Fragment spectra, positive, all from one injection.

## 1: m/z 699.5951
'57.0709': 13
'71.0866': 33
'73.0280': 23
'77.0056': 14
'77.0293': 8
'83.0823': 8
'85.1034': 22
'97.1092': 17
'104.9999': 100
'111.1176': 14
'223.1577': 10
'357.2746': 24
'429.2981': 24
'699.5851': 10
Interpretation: Best ion formula, uncertain: C42H83O5S+. A better scan would help confirm this. tR 12.1 min.

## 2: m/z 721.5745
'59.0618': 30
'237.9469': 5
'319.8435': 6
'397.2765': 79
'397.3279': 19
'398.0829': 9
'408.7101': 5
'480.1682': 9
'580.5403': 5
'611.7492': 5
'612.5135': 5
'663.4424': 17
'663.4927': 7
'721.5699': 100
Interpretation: Best ion formula, uncertain: C42H82NaO5S+. Another ion of the same compound would help confirm this. tR 12.1 min.
Peaks:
  397.2765: C23H41O3S+
  721.5699: C42H82NaO5S+ precursor

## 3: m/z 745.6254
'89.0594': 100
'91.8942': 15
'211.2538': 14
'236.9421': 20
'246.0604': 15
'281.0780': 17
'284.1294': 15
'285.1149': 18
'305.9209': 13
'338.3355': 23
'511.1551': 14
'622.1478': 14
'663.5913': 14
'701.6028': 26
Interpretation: Ion formula C49H86KO2+; adduct and structure open. Another ion of the same compound would help confirm this. Much of the strong signal is not assigned to this ion. tR 12.1 min.

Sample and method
Preparation in this study: Urine frozen at -80 C; analysed by Q-TOF LC-MS/MS in positive mode; pooled group samples injected at two volumes.
Run type: pooled QC
Method: Q-TOF LC-MS/MS positive mode
Title: Metabolomics Workbench ST000329 - GNPS - Minimal change disease and focal segmental sclerosis in urine
Accession: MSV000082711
